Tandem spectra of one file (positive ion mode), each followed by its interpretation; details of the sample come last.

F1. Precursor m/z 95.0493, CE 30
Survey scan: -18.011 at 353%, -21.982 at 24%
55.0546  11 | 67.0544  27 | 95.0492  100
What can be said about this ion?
The ion is C6H7O+. This scan alone may not settle the call. Retention time: 215 s.
Assigned peaks: 95.0492: precursor | 67.0544: C5H7+ loss of CO

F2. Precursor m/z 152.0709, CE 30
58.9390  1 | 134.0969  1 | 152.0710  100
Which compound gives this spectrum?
Ion formula probably C8H10NO2+. This scan alone may not settle the call. Retention time: 216 s.

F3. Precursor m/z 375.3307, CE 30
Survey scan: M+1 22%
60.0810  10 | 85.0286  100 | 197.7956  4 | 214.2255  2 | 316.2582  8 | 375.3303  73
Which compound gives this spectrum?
Small ions: 85.0286 C4H5O2+, 60.0810 C3H10N+. Often a marker: 85.0286 (the acylcarnitine marker); isomers are possible. Retention time: 216 s.

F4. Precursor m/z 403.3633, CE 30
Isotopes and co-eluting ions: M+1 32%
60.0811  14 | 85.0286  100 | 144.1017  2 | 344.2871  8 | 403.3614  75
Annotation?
Small ions: 85.0286 C4H5O2+, 60.0811 C3H10N+. Often a marker: 85.0286 (the acylcarnitine marker); isomers are possible. Retention time: 217 s.

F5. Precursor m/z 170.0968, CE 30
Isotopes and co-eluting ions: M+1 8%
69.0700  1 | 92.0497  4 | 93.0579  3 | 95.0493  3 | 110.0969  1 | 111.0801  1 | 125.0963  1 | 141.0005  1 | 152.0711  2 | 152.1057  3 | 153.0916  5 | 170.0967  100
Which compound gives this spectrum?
The ion is C12H12N+. Retention time: 217 s.

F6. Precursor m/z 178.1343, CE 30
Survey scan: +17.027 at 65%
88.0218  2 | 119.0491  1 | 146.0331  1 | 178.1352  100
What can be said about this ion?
Ion formula probably C10H16N3+. Retention time: 217 s.

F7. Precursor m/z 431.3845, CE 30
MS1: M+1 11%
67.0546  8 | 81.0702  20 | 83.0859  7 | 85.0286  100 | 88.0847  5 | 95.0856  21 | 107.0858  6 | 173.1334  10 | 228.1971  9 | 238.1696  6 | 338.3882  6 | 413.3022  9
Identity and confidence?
Small ions: 107.0858 C8H11+, 95.0856 C7H11+, 85.0286 C4H5O2+, 83.0859 C6H11+, 81.0702 C6H9+, 67.0546 C5H7+. Ranked ion formulas (unconfirmed): C24H51N2O4+ 0.37. Retention time: 218 s.

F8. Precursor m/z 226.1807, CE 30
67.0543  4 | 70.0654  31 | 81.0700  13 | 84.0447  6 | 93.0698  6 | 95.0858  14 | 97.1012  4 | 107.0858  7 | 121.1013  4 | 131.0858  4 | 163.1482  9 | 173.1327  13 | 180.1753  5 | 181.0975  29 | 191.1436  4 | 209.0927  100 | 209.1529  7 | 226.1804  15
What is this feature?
The ion is C13H24NO2+. This scan alone may not settle the call. The spectrum may be mixed. Retention time: 218 s.

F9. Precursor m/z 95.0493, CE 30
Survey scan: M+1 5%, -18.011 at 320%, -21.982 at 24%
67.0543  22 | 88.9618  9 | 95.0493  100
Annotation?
The ion is C6H7O+. This scan alone may not settle the call. Retention time: 218 s.
Assigned peaks: 95.0493: precursor | 67.0543: C5H7+ loss of CO

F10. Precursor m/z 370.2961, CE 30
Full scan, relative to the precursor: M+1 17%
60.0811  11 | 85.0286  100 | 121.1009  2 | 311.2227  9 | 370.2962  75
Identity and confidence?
Likely formula C21H40NO4 ([M]+, ion C21H40NO4+). Class: Fatty Acyls. Retention time: 218 s.
Assigned peaks: 370.2962: precursor | 311.2227: C18H31O4+ loss of C3H9N | 85.0286: C4H5O2+ | 60.0811: C3H10N+

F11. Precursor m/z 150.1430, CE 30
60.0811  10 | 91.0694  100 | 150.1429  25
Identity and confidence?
Neutral losses: C3H9N to 91.0694. Retention time: 219 s.

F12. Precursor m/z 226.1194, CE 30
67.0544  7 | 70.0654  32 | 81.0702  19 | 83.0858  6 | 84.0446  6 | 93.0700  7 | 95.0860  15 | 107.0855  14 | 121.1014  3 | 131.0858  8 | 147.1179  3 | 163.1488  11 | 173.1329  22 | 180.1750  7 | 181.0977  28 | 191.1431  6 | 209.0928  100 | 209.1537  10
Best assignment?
Likely formula C10H15N3O3 ([M+H]+, ion C10H16N3O3+). The spectrum may be mixed. Retention time: 220 s.
Ranked candidates for C10H15N3O3 [M+H]+: 5-oxo-N-(pyrrolidine-2-carbonyl)pyrrolidine-2-carboxamide, O=C1CCC(C(=O)NC(=O)C2CCCN2)N1, p=0.09 | NC(=O)C1CCCN1C(=O)C1CCC(=O)N1, p=0.05 | NC(=O)CCC1NC(=O)C2CCCN2C1=O (in silico), p=0.04 | not listed, p=0.82
Assigned peaks: 209.0928: C10H13N2O3+ loss of NH3 | 181.0977: C9H13N2O2+ loss of CH3NO | 107.0855: C8H11+ loss of C2H5N3O3 | 95.0860: C7H11+ loss of C3H5N3O3 | 93.0700: C7H9+ loss of C3H7N3O3 | 84.0446: C4H6NO+ loss of C6H10N2O2 | 83.0858: C6H11+ loss of C4H5N3O3 | 81.0702: C6H9+ loss of C4H7N3O3 | 70.0654: C4H8N+ loss of C6H8N2O3 | 67.0544: C5H7+ loss of C5H9N3O3

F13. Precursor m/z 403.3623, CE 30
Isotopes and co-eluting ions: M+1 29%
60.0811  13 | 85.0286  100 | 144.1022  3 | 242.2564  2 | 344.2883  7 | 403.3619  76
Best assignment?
Small ions: 85.0286 C4H5O2+, 60.0811 C3H10N+. Often a marker: 85.0286 (the acylcarnitine marker); isomers are possible. Retention time: 220 s.

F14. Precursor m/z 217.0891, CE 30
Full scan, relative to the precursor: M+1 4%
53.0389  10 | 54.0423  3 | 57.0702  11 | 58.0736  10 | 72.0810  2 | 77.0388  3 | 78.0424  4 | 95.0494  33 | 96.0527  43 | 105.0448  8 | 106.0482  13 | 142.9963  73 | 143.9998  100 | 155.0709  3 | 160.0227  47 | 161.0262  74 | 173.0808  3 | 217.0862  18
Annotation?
Reads as magnesium adduct ion (MgC4H16N3O4Na+). Retention time: 220 s.

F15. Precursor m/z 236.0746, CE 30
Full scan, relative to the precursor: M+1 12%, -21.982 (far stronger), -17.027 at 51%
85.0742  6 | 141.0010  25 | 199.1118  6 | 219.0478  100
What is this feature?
Ion formula probably C12H14NO2S+. Retention time: 220 s.
Assigned peaks: 219.0478: C12H11O2S+ loss of NH3 | 141.0010: C6H5O2S+ loss of C6H9N

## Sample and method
Acquired on: Thermo Q Exactive Plus Orbitrap
Run type: pooled QC
Method: HILIC, positive mode
This injection: material: Jejunum
Data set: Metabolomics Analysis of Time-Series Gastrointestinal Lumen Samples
